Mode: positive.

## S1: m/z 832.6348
- mid-size peaks [5–20 %]: 97.1011 [C7H13+] 99.1154 147.0640 184.0733 [C9H12O4+•] 232.0895 [C17H12O+•] 326.9669
- big peaks [> 20 %]: 55.0544 [C4H7+] 57.0700 [C4H9+] 71.0859 [C5H11+] 73.0460 83.0859 [C6H11+] 85.1003 89.0599 [C4H9O2+] 209.0278
ID: Best ion formula, uncertain: C42H90NO14+. This scan alone may not settle the call. (p = 0.72). Eluted at 823 s.
Candidates for C42H86O14 [M+NH4]+, with the chance of each: 0.26 CCCCCCCCCCCCCCCCOCCOCCOCCOCCOCCOCCOCCOCCOCCOCCOCCOCCOCCO; 0.74 none of these

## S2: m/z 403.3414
- mid-size peaks [5–20 %]: 82.0744 83.0488 [C5H7O+] 89.0589 101.0598 [C5H9O2+] 185.0453 261.0735
- big peaks [> 20 %]: 57.0705 [C4H9+] 71.0495 [C4H7O+] 71.0854 [C5H11+] 81.0709 [C6H9+] 85.1025 87.1073 151.1221 217.9964
ID: Best ion formula, uncertain: C23H47O5+. (p = 0.54). Eluted at 823 s.
Candidates for C23H46O5 [M+H]+, with the chance of each: 0.30 [3-hydroxy-2,2-bis(hydroxymethyl)propyl] octadecanoate, CCCCCCCCCCCCCCCCCC(=O)OCC(CO)(CO)CO; 0.70 none of these

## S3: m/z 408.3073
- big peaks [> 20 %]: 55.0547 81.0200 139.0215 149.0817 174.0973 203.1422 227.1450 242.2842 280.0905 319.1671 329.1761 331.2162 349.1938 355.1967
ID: By mass alone: 55.0547 C4H7+. Eluted at 824 s.

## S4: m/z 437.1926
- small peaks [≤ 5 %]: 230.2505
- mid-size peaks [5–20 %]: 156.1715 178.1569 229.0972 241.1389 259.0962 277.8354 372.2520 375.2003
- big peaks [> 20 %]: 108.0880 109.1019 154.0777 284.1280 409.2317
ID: Best ion formula, uncertain: C24H30NaO6+. This ion alone may not settle the call. Eluted at 824 s.

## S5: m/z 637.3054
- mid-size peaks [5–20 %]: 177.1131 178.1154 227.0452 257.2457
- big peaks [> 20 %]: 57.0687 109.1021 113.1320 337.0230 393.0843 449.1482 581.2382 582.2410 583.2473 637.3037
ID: Best ion formula, uncertain: C37H43FN2NaO5+. This scan alone may not settle the call. Eluted at 825 s.

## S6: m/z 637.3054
- mid-size peaks [5–20 %]: 619.3107
- big peaks [> 20 %]: 57.0702 [C4H9+] 83.0487 [C5H7O+] 89.0603 104.0891 148.1183 283.1048 [C14H16N2NaO3+] 337.0218 338.0253 339.0328 381.3027 393.0882 525.1811 [C29H27FN2NaO5+ loss of C8H16] 581.2407
ID: [M+Na]+ of C37H43FN2O5; best candidate, uncertain: CC(C)c1c(C(=O)Nc2ccccc2)c(-c2ccccc2)c(-c2ccc(F)cc2)n1CCC(O)CC(O)CC(=O)OC(C)(C)C. This scan alone may not settle the call. (p = 0.64). Eluted at 825 s.
Candidates for C37H43FN2O5 [M+Na]+, with the chance of each: 0.64 CC(C)c1c(C(=O)Nc2ccccc2)c(-c2ccccc2)c(-c2ccc(F)cc2)n1CCC(O)CC(O)CC(=O)OC(C)(C)C; 0.36 none of these

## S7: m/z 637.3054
- small peaks [≤ 5 %]: 202.0635
- mid-size peaks [5–20 %]: 107.0868 [C5H12FO+] 147.1154 158.0976 175.0142 239.0442 261.1588 331.2171 357.2312 376.2138 463.2479
- big peaks [> 20 %]: 57.0709 [C4H9+] 83.0485 [C5H7O+] 174.1284
ID: [M+Na]+ of C37H43FN2O5; best candidate, uncertain: CC(C)c1c(C(=O)Nc2ccccc2)c(-c2ccccc2)c(-c2ccc(F)cc2)n1CCC(O)CC(O)CC(=O)OC(C)(C)C. This scan alone may not settle the call. (p = 0.64). Eluted at 825 s.
Candidates for C37H43FN2O5 [M+Na]+, with the chance of each: 0.64 CC(C)c1c(C(=O)Nc2ccccc2)c(-c2ccccc2)c(-c2ccc(F)cc2)n1CCC(O)CC(O)CC(=O)OC(C)(C)C; 0.36 none of these

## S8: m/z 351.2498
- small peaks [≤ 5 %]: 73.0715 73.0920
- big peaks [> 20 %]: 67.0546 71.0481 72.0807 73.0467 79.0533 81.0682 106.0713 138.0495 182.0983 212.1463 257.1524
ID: By mass alone: 72.0807 C4H10N+, 67.0546 C5H7+. Eluted at 826 s.

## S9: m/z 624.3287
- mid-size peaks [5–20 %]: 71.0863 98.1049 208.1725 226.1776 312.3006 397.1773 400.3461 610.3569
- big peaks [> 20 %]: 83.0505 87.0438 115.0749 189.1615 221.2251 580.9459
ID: By mass alone: 87.0438 C4H7O2+, 71.0863 C5H11+. Eluted at 827 s.

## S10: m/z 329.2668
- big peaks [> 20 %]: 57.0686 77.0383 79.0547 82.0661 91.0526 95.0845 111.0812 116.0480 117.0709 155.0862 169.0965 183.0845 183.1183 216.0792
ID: By mass alone: 111.0812 C7H11O+, 79.0547 C6H7+, 77.0383 C6H5+. Eluted at 827 s.

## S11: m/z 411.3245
- mid-size peaks [5–20 %]: 55.0553 [C4H7+] 70.0729 104.0603 128.0625 [C10H8+•] 148.0854 149.0963 [C10H13O+] 173.0938
- big peaks [> 20 %]: 91.0544 [C7H7+] 105.0701 [C8H9+] 117.0694 [C9H9+] 119.0857 [C9H11+] 145.1008 [C11H13+] 147.0807 [C10H11O+] 158.0724 [C11H10O+•]
ID: Best ion formula, uncertain: C28H43O2+. (p = 0.81). Eluted at 828 s.

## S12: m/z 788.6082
- small peaks [≤ 5 %]: 55.0540 [C4H7+] 85.1023 [C6H13+] 90.0629 101.0957 [C6H13O+] 102.0983 301.2762 [C21H35N+•] 427.2911 [C20H43O9+]
- mid-size peaks [5–20 %]: 57.0707 [C4H9+] 73.0635 117.0915 [C6H13O2+] 133.0850 145.1219 [C8H17O2+]
- big peaks [> 20 %]: 89.0596 [C4H9O2+] 788.6097 [C40H86NO13+ (precursor)]
ID: [M+NH4]+ of C40H82O13; a weak lead is CCCCCCCCCCCCCCCCOCCOCCOCCOCCOCCOCCOCCOCCOCCOCCOCCOCCO or something close to it. (p = 0.51). Eluted at 828 s.
Candidates for C40H82O13 [M+NH4]+, with the chance of each: 0.38 CCCCCCCCCCCCCCCCOCCOCCOCCOCCOCCOCCOCCOCCOCCOCCOCCOCCO; 0.14 CCCCCCCCCCCCOCCOCCOCCOCCOCCOCCOCCOCCOCCOCCOCCOCCOCCCC; 0.48 none of these

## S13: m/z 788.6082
- small peaks [≤ 5 %]: 69.0708 [C5H9+] 118.0939
- mid-size peaks [5–20 %]: 83.0861 [C6H11+] 85.1014 [C6H13+] 99.1174 [C7H15+] 101.0963 [C6H13O+] 117.0916 [C6H13O2+] 133.0873 177.1143 282.2659
- big peaks [> 20 %]: 57.0706 [C4H9+] 71.0865 [C5H11+] 73.0654 [C4H9O+] 89.0598 [C4H9O2+]
ID: [M+NH4]+ of C40H82O13; a weak lead is CCCCCCCCCCCCCCCCOCCOCCOCCOCCOCCOCCOCCOCCOCCOCCOCCOCCO or something close to it. Class: Organooxygen compounds. (p = 0.50). Eluted at 828 s.
Candidates for C40H82O13 [M+NH4]+, with the chance of each: 0.50 CCCCCCCCCCCCCCCCOCCOCCOCCOCCOCCOCCOCCOCCOCCOCCOCCOCCO; 0.03 CCCCCCCCCCCCC(CC)COCCOCCOCCOCCOCCOCCOCCOCCOCCOCCOCCOCCO; 0.47 none of these

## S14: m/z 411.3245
- mid-size peaks [5–20 %]: 59.0496 [C3H7O+] 81.0681 91.0532 107.0847 131.0475 145.0992 159.0766 172.0871 174.0982 175.1104
- big peaks [> 20 %]: 69.0696 [C5H9+] 119.0852 [C9H11+] 173.0957 [C12H13O+] 191.1070 [C12H15O2+]
ID: C28H43O2+; most likely C28H42O2 as [M+H]+. No structure assigned. This scan alone may not settle the call. (p = 0.73). Eluted at 829 s.
Candidates for C28H42O2 [M+H]+, with the chance of each: 0.26 2,6-ditert-butyl-4-(3,5-ditert-butyl-4-hydroxyphenyl)phenol, CC(C)(C)c1cc(-c2cc(C(C)(C)C)c(O)c(C(C)(C)C)c2)cc(C(C)(C)C)c1O; 0.03 2,4-ditert-butyl-6-(3,5-ditert-butyl-2-hydroxyphenyl)phenol, CC(C)(C)c1cc(-c2cc(C(C)(C)C)cc(C(C)(C)C)c2O)c(O)c(C(C)(C)C)c1; 0.71 none of these

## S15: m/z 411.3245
- big peaks [> 20 %]: 55.0541 [C4H7+] 69.0697 [C5H9+] 79.0537 [C6H7+] 91.0538 [C7H7+] 93.0686 105.0686 117.0703 [C9H9+] 118.0715 119.0849 [C9H11+] 130.0778 [C10H10+•] 135.0800 [C9H11O+] 145.1011 [C11H13+] 158.0712 173.0964 [C12H13O+]
ID: C28H43O2+; most likely C28H42O2 as [M+H]+. No structure assigned. (p = 0.83). Eluted at 830 s.
Candidates for C28H42O2 [M+H]+, with the chance of each: 0.27 CC(C)C(C)C=CC(C)C1CCC2C3=C(CCC21C)C1(C)CCC(O)CC1=CC3=O; 0.73 none of these

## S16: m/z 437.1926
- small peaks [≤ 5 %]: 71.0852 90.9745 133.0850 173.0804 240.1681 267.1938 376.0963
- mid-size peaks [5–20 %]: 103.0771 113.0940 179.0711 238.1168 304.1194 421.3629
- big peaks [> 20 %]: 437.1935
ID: Best ion formula, uncertain: C24H30NaO6+. This scan alone may not settle the call. Eluted at 830 s.

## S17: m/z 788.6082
- mid-size peaks [5–20 %]: 55.0557 59.0487 [C3H7O+] 72.0885 73.0271 73.0642 [C4H9O+] 85.1023 [C6H13+] 86.0974 87.0445 [C4H7O2+] 100.1156 111.1153
- big peaks [> 20 %]: 57.0702 [C4H9+] 71.0859 [C5H11+] 89.0595 [C4H9O2+] 101.0955 [C6H13O+]
ID: C40H86NO13+; most likely C40H82O13 as [M+NH4]+. No structure assigned. (p = 0.74). Eluted at 831 s.
Candidates for C40H82O13 [M+NH4]+, with the chance of each: 0.38 CCCCCCCCCCCCCCCCOCCOCCOCCOCCOCCOCCOCCOCCOCCOCCOCCOCCO; 0.08 CCCCCCCCCCCCOCCOCCOCCOCCOCCOCCOCCOCCOCCOCCOCCOCCOCCCC; 0.54 none of these

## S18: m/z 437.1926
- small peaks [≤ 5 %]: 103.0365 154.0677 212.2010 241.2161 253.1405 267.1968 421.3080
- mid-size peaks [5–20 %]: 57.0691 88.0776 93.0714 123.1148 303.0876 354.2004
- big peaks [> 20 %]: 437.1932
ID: Best ion formula, uncertain: C24H30NaO6+. This scan alone may not settle the call. Eluted at 832 s.

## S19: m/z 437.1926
- big peaks [> 20 %]: 57.0337 [C3H5O+] 60.0434 85.0649 [C5H9O+] 87.0431 91.0539 [C7H7+] 109.0994 113.0202 [C3H6NaO3+] 123.0764 133.0997 143.0863 [C11H11+] 184.1205 332.1810 334.0762 437.1953 [C24H30NaO6+ (precursor)]
ID: Best ion formula, uncertain: C24H30NaO6+. This scan alone may not settle the call. (p = 0.77). Eluted at 832 s.

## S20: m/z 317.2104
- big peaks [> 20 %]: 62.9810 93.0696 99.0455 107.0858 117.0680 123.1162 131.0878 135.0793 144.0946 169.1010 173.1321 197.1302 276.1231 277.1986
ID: The ion is C20H29O3+. Eluted at 832 s.

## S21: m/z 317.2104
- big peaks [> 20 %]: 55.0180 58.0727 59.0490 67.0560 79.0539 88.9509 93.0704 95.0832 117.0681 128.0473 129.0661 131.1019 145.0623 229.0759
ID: The ion is C20H29O3+. Some main peaks are unassigned, so the spectrum may be mixed. Eluted at 832 s.

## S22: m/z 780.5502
- mid-size peaks [5–20 %]: 55.0552 [C4H7+] 60.0814 [C3H10N+] 64.9768 69.0708 [C5H9+] 95.0854 [C7H11+] 97.1001 104.1074 [C5H14NO+] 109.1024 124.9991 [C2H6O4P+] 138.0978 498.8077
- big peaks [> 20 %]: 86.0963 [C5H12N+] 146.9826 184.0736 [C5H15NO4P+]
ID: C44H79NO8P+; most likely C44H78NO8P as [M+H]+. No structure assigned. Class: Glycerophospholipids. This scan alone may not settle the call. (p = 0.82). Eluted at 833 s.

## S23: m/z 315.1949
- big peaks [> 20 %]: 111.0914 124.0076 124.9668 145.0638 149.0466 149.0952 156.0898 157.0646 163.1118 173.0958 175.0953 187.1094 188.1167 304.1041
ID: C20H27O3+; most likely C20H26O3 as [M+H]+. No structure assigned. Some main peaks are unassigned, so the spectrum may be mixed. Eluted at 834 s.

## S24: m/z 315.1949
- mid-size peaks [5–20 %]: 168.0917
- big peaks [> 20 %]: 55.0546 [C4H7+] 58.0650 61.9285 67.0548 [C5H7+] 79.0545 [C6H7+] 84.0437 105.0694 [C8H9+] 117.0691 128.0630 [C10H8+•] 129.0697 [C10H9+ loss of C10H18O3] 178.0788 195.1150 214.1319
ID: C20H27O3+; most likely C20H26O3 as [M+H]+. No structure assigned. (p = 0.79). Eluted at 834 s.

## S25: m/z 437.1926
- small peaks [≤ 5 %]: 98.0096
- mid-size peaks [5–20 %]: 71.0862 [C5H11+] 155.0699 [C8H11O3+] 187.1690 [C11H23O2+] 197.0809 [C10H13O4+] 296.1073
- big peaks [> 20 %]: 75.0556 107.0848 [C8H11+] 119.9556 147.0453 [C9H7O2+] 162.9710 163.0871 437.1925 [C24H30NaO6+ (precursor)]
ID: [M+Na]+ of C24H30O6; best candidate, uncertain: Eplerenone, COC(=O)C1CC2=CC(=O)CCC2(C)C23OC2CC2(C)C(CCC24CCC(=O)O4)C13. This scan alone may not settle the call. (p = 0.57). Eluted at 835 s.
Candidates for C24H30O6 [M+Na]+, with the chance of each: 0.57 Eplerenone, COC(=O)C1CC2=CC(=O)CCC2(C)C23OC2CC2(C)C(CCC24CCC(=O)O4)C13; 0.43 none of these

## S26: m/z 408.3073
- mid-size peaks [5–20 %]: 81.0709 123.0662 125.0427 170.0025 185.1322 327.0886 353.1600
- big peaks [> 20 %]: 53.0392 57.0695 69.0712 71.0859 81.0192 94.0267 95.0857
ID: By mass alone: 95.0857 C7H11+, 71.0859 C5H11+, 57.0695 C4H9+, 53.0392 C4H5+. Eluted at 835 s.

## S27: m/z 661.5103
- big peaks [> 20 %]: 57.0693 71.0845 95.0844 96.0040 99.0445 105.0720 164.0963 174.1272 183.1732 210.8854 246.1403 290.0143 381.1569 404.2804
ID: By mass alone: 99.0445 C5H7O2+. Eluted at 836 s.

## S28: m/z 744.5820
- small peaks [≤ 5 %]: 117.0920 [C6H13O2+] 133.0838 189.1474 301.2719
- mid-size peaks [5–20 %]: 57.0702 [C4H9+] 71.0848 [C5H11+] 89.0593 [C4H9O2+] 101.0960 [C6H13O+] 145.1221 [C8H17O2+] 161.1181 [C8H17O3+] 177.1110 257.2466 728.5599
- big peaks [> 20 %]: 744.5838 [C38H82NO12+ (precursor)]
ID: C38H82NO12+; most likely C38H78O12 as [M+NH4]+. No structure assigned. Class: Organooxygen compounds. (p = 0.74). Eluted at 836 s.
Candidates for C38H78O12 [M+NH4]+, with the chance of each: 0.38 CCCCCCCCCCCCCCCCOCCOCCOCCOCCOCCOCCOCCOCCOCCOCCOCCO; 0.15 CCCCCCCCCCCCOCCOCCOCCOCCOCCOCCOCCOCCOCCOCCOCCOCCCC; 0.04 CCCCCCCCOCCOCCOCCOCCOCCOCCOCCOCCOCCOCCOCCOCCCCCCCC; 0.43 none of these

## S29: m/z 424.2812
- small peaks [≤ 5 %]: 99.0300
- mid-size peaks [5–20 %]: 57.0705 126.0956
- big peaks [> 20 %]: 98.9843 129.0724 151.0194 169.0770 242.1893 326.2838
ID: Best ion formula, uncertain: C20H43NO6P+. Eluted at 837 s.

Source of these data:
Source: Tolypocladium inflatum
MS platform: 6545 Q-TOF LC/MS
Preparation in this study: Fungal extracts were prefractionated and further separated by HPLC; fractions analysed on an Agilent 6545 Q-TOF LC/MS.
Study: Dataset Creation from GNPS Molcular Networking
